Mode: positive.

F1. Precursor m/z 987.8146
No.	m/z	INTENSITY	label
1	59.0664	5
2	599.5105	10
3	626.5229	5
4	649.5073	4
5	651.5355	14	C43H71O4+
6	902.7325	98	C59H98O6+•
7	927.7404	38	C61H99O6+ (C2H8N2 lost)
8	928.7214	4
9	929.7457	27	C60H99NO6+•
10	987.8131	100	precursor
Interpretation: Ion formula probably C63H107N2O6+. Another ion of the same compound would help confirm this. Estimated probability 0.79. Retention 10.2 min.

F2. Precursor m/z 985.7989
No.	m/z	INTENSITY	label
1	59.0644	6
2	599.5056	1	C39H67O4+
3	623.5036	1	C41H67O4+
4	624.5225	1	C37H70NO6+
5	625.5193	1	C41H69O4+
6	900.7097	8	C58H94NO6+ (C5H11N lost)
7	925.7256	15	C61H97O6+ (C2H8N2 lost)
8	927.7324	9	C60H97NO6+•
9	982.6630	1
10	985.7958	100	precursor
Interpretation: Ion formula probably C63H105N2O6+. Another ion of the same compound would help confirm this. Estimated probability 0.63. Retention 10.0 min.

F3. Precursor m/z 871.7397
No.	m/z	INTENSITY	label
1	195.0345	2
2	277.2164	8	C18H29O2+
3	577.5200	14	C37H69O4+
4	589.4825	19	C37H65O5+
5	591.5026	1
6	601.5188	1	C39H69O4+
7	615.4988	26	C39H67O5+
8	817.6125	10
9	871.7393	100	precursor
Interpretation: Ion formula probably C55H99O7+. Retention 9.5 min.

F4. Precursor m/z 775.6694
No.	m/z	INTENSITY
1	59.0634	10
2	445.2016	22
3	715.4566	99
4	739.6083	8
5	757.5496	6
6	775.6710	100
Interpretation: Ion formula probably C44H92N2O6P+. This scan alone may not settle the call. Retention 9.5 min.

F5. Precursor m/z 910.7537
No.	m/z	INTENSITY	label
1	277.2190	14	C15H33O2S+
2	575.5062	11
3	589.4807	56	C37H65O5+
4	599.5045	37	C36H71O4S+
5	613.4830	18
6	637.4841	20	C38H69O5S+
7	863.6027	10
8	875.7156	25	C54H99O6S+ (H2O + NH3 lost)
9	892.7264	10
10	893.7289	100	C54H101O7S+ (NH3 lost)
Interpretation: Ion formula probably C54H104NO7S+. Estimated probability 0.52. Retention 9.1 min.
Structure candidates for C54H103NO7S [M+H]+, most likely first: CCCCCCCCCCCCCCCC(=O)NC(CSCC(COC(=O)CCCCCCCCCCCCCCC)OC(=O)CCCCCCCCCCCCCCC)C(=O)O 0.15; not listed 0.85

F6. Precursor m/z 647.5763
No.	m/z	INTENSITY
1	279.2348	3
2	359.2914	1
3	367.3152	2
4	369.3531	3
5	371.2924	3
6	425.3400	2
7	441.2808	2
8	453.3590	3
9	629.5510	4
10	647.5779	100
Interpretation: Ion formula probably C45H75O2+. Retention 9.3 min.

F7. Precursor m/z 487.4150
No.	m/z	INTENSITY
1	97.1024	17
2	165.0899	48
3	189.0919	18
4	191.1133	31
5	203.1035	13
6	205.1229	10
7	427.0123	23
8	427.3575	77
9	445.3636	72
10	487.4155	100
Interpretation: Ion formula probably C32H55O3+. This scan alone may not settle the call. Retention 9.9 min.

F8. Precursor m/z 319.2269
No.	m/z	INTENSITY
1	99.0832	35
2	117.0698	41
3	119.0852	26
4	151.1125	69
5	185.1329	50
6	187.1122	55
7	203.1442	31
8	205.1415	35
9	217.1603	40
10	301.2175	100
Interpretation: Neutral losses: H2O to 301.2175. Ranked ion formulas (unconfirmed): C20H31O3+ 0.94. Assuming C20H31O3+: assigned ions: 301.2175 C20H29O2+, 203.1442 C14H19O+, 187.1122 C13H15O+, 185.1329 C14H17+, 151.1125 C10H15O+, 119.0852 C9H11+, 117.0698 C9H9+. Retention 9.4 min.

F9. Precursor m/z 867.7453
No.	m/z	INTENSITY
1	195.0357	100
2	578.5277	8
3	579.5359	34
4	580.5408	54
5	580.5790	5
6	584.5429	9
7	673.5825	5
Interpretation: Ion formula probably C54H100NaO6+. Another ion of the same compound would help confirm this. Retention 10.6 min.

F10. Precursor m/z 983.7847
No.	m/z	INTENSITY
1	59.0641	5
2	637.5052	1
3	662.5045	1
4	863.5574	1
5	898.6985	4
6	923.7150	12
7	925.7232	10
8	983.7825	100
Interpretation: Ion formula probably C63H103N2O6+. Another ion of the same compound would help confirm this. Retention 9.8 min.

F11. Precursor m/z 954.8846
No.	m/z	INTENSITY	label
1	629.5550	5
2	632.6323	9	C42H82NO2+
3	650.6443	99	C42H84NO3+
4	936.8751	67	C62H114NO4+ (H2O lost)
5	954.8817	100	precursor
Interpretation: Likely formula C62H115NO5 ([M+H]+, ion C62H116NO5+). Estimated probability 0.75. Retention 10.4 min.
Structure candidates for C62H115NO5 [M+H]+, most likely first: CCCCCC=CCC=CCC=CCC=CCCCC(=O)OC(CCCCCCCCCCCCCCC)CC(=O)NC(CO)C(O)CCCCCCCCCCCCCCCCCCCCC (in silico) 0.05; CCCCCC=CCC=CCC=CCC=CCCCC(=O)OCC(NC(=O)CCCCCCCCCCCCCCCCCCCCCCC)C(O)C(O)CCCCCCCCCCCCCC (in silico) 0.05; CCCCCC=CCC=CCC=CCC=CCCCC(=O)OC(CCCCCCCCCCCCCCCCC)CC(=O)NC(CO)C(O)CCCCCCCCCCCCCCCCCCC 0.05; CCCCCC=CCC=CCC=CCC=CCCCC(=O)OC(CCCCCCCCCCCCCCCCCCC)CC(=O)NC(CO)C(O)CCCCCCCCCCCCCCCCC 0.03; CCCCCC=CCC=CCC=CCC=CCCCC(=O)OC(CCCCCCCCCCCCCCCCCC)CC(=O)NC(CO)C(O)CCCCCCCCCCCCCCCCCC 0.03; not listed 0.79

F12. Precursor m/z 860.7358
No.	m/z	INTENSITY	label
1	429.3724	2	C29H49O2+
2	549.4868	54	C35H65O4+
3	573.4910	3	C37H65O4+
4	575.5031	13	C37H67O4+
5	577.5142	4
6	603.5352	6	C39H71O4+
7	782.5610	3
8	842.7509	2
9	843.7053	8	C53H95O7+ (NH3 lost)
10	860.7357	100	precursor
Interpretation: Ion formula probably C53H98NO7+. Retention 9.7 min.

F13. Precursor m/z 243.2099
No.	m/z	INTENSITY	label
1	91.0567	6
2	95.0898	4
3	105.0709	4	C8H9+
4	109.1031	4
5	133.1003	8	C10H13+
6	135.1163	13	C10H15+
7	147.1170	13	C11H15+ (C7H12 lost)
8	161.1322	11	C12H17+ (C6H10 lost)
9	187.1507	9
10	243.2111	100	precursor
Interpretation: Ion formula probably C18H27+. This scan alone may not settle the call. Estimated probability 0.89. Retention 10.6 min.

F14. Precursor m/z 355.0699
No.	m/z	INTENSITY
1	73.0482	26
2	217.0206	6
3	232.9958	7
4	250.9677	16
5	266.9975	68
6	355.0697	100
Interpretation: Reads as siloxane background ion. Estimated probability 0.95. Retention 9.2 min.

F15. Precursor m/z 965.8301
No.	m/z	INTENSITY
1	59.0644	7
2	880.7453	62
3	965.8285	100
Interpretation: Ion formula probably C61H109N2O6+. Another ion of the same compound would help confirm this. Retention 10.4 min.

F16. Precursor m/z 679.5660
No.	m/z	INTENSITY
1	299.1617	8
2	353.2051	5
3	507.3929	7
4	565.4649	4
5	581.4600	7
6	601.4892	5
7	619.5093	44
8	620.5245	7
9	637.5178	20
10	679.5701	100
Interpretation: Reads as inorganic or metal-containing ion. Estimated probability 0.80. Retention 9.1 min.

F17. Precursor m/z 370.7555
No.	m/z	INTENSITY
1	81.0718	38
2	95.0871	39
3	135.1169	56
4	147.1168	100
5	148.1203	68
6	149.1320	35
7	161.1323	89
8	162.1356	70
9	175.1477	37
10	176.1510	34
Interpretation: Small ions: 161.1323 C12H17+, 149.1320 C11H17+, 147.1168 C11H15+, 135.1169 C10H15+. Retention 10.5 min.

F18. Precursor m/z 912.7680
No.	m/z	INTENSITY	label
1	285.2226	5	C20H29O+
2	575.5042	31	C37H67O4+
3	597.4850	7
4	601.5184	9	C39H69O4+
5	613.4810	7	C39H65O5+
6	615.4971	11	C39H67O5+
7	621.4874	12
8	877.7317	56	C57H97O6+ (H2O + NH3 lost)
9	895.7362	22	C57H99O7+ (NH3 lost)
10	912.7646	100	precursor
Interpretation: Ion formula probably C57H102NO7+. Retention 9.2 min.

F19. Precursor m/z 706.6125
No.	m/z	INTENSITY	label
1	147.1171	5	C11H15+
2	273.2583	5	C20H33+
3	303.2343	5
4	367.3362	100	C27H43+
5	369.3522	63	C27H45+
6	385.3640	5
7	629.5344	6
8	671.5724	15
9	671.5919	12
10	706.6194	42	precursor
Interpretation: [M+NH4]+ of CE 20:4;O, C47H76O3. This scan alone may not settle the call. Estimated probability 0.91. Retention 9.3 min.

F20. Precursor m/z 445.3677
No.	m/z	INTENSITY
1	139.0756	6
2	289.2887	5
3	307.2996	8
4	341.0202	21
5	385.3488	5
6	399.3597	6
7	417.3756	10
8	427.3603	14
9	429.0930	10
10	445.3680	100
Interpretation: Reads as siloxane background ion. Estimated probability 0.95. Retention 9.6 min.

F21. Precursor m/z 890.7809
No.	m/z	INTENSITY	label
1	444.3817	17
2	462.3963	32	C29H52NO3+
3	573.4895	18	C37H65O4+
4	575.5085	15
5	577.5192	28	C37H69O4+
6	591.4950	16
7	599.4883	13	C35H67O7+
8	616.5052	13	C39H68O5+•
9	617.5164	16	C39H69O5+
10	855.7416	100	C55H99O6+ (H2O + NH3 lost)
Interpretation: Ion formula probably C55H104NO7+. Estimated probability 0.52. Retention 9.3 min.

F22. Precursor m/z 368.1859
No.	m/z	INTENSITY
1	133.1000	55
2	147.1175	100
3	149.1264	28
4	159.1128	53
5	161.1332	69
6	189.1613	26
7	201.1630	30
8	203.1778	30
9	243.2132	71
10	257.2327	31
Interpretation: Ion formula probably C22H26NO4+. This scan alone may not settle the call. Retention 10.5 min.

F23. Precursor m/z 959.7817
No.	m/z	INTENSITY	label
1	59.0643	3
2	575.3702	1
3	765.6506	2	C49H85N2O4+
4	874.7052	16
5	899.6693	2
6	899.7236	5	C58H95N2O5+ (C3H8O lost)
7	901.6833	1
8	901.7173	2	C58H95NO6+•
9	956.6992	1
10	959.7776	100	precursor
Interpretation: Ion formula probably C61H103N2O6+. Another ion of the same compound would help confirm this. Estimated probability 0.71. Retention 9.9 min.

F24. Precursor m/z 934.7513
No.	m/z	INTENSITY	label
1	337.2737	5	C21H37O3+
2	613.4839	10	C39H65O5+
3	623.5026	82	C41H67O4+
4	625.5164	5
5	917.7216	19	C59H97O7+ (NH3 lost)
6	934.7515	100	precursor
Interpretation: Likely formula C59H96O7 ([M+NH4]+, ion C59H100NO7+). Likely class: Glycerolipids. Estimated probability 0.87. Retention 9.5 min.

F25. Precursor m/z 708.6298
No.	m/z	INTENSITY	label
1	81.0782	6
2	191.1761	5
3	229.1994	8
4	273.2579	6	C20H33+
5	369.3514	72	C27H45+
6	630.5279	9
7	673.5865	23
8	691.4808	13
9	708.6191	100
Interpretation: Likely formula C47H78O3 ([M+NH4]+, ion C47H82NO3+). Likely class: Steroids and steroid derivatives. Estimated probability 0.73. Retention 9.8 min.

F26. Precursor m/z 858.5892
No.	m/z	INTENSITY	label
1	184.0734	15	C5H15NO4P+
2	195.0361	18
3	646.6526	2	C43H84NO2+
4	673.4697	1
5	718.4657	1	C37H69NO10P+
6	758.4919	1
7	793.5533	2
8	798.4741	1
9	840.5682	2
10	858.5868	100	precursor
Interpretation: Ion formula probably C46H85NO11P+. This scan alone may not settle the call. Estimated probability 0.83. Retention 9.1 min.

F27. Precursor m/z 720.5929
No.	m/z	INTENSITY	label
1	233.2249	4
2	317.2092	5
3	335.2201	7
4	369.3537	100	C27H45+
5	579.5358	13	C37H71O4+
6	685.5558	9	C47H73O3+ (H2O + NH3 lost)
7	720.5975	58	precursor
Interpretation: Tentatively CCCCCC(O)C=CC1C(=O)C=CC1CC=CCCCC(=O)OC1CCC2(C)C(=CCC3C2CCC2(C)C(C(C)CCCC(C)C)CCC32)C1 (C47H74O4, [M+NH4]+). Estimated probability 0.70. Retention 9.3 min.
Structure candidates for C47H74O4 [M+NH4]+, most likely first: CCCCCC(O)C=CC1C(=O)C=CC1CC=CCCCC(=O)OC1CCC2(C)C(=CCC3C2CCC2(C)C(C(C)CCCC(C)C)CCC32)C1 0.70; not listed 0.30

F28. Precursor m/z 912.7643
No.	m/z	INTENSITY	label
1	575.5007	28
2	577.5206	4	C37H69O4+
3	601.5189	54	C39H69O4+
4	603.5418	3
5	613.4780	3
6	615.4935	2
7	625.5199	7	C41H69O4+
8	895.7385	12	C57H99O7+ (NH3 lost)
9	912.7632	100	precursor
Interpretation: Ion formula probably C57H102NO7+. Retention 9.8 min.

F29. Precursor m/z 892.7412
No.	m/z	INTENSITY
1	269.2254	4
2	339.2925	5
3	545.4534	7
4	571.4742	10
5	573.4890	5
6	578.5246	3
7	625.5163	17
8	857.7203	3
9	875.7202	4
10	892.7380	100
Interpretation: Composition C57H98NO6+; not identified further. Retention 9.9 min.

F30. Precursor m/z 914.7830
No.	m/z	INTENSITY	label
1	577.5179	23	C37H69O4+
2	597.4897	5	C39H65O4+
3	599.5041	5	C39H67O4+
4	601.5186	5	C39H69O4+
5	615.4962	11	C39H67O5+
6	617.5136	9	C39H69O5+
7	623.5011	8
8	879.7452	39	C57H99O6+ (H2O + NH3 lost)
9	897.7563	15	C57H101O7+ (NH3 lost)
10	914.7809	100	precursor
Interpretation: Ion formula probably C57H104NO7+. Retention 9.4 min.

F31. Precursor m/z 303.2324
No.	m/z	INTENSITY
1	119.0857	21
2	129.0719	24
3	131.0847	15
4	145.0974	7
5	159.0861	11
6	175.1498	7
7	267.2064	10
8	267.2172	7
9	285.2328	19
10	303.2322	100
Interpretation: Composition C20H31O2+; not identified further. Retention 9.2 min.

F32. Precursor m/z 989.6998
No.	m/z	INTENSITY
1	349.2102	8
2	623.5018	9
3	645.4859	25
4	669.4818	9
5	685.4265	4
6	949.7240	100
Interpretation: Ion formula probably C63H98KO6+. Another ion of the same compound would help confirm this. Retention 9.9 min.

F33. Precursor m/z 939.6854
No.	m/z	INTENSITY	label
1	601.5112	3	C41H70K+
2	602.5236	5
3	624.5059	7	C43H69K+•
4	626.5156	5
5	627.5237	3
6	627.5461	5	C40H76KO2+
7	628.5406	13	C41H72O4+•
8	899.7098	31	C59H95O6+ (HK lost)
9	922.7769	6
10	939.6854	100	precursor
Interpretation: Ion formula probably C59H96KO6+. Retention 9.9 min.

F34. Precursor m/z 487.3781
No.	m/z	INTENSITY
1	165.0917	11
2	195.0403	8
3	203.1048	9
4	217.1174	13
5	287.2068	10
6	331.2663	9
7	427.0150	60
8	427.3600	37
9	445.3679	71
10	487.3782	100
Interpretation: Ion formula probably C31H51O4+. This scan alone may not settle the call. Retention 9.6 min.

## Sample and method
Source: Rattus norvegicus
Study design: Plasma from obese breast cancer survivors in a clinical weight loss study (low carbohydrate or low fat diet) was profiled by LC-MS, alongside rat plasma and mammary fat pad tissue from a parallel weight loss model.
Sample: method: QTOF positive mode; material: plasma
Study: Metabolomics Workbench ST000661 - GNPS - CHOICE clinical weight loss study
Keywords: Metabolomics Workbench, ST000661, MS analysis
MassIVE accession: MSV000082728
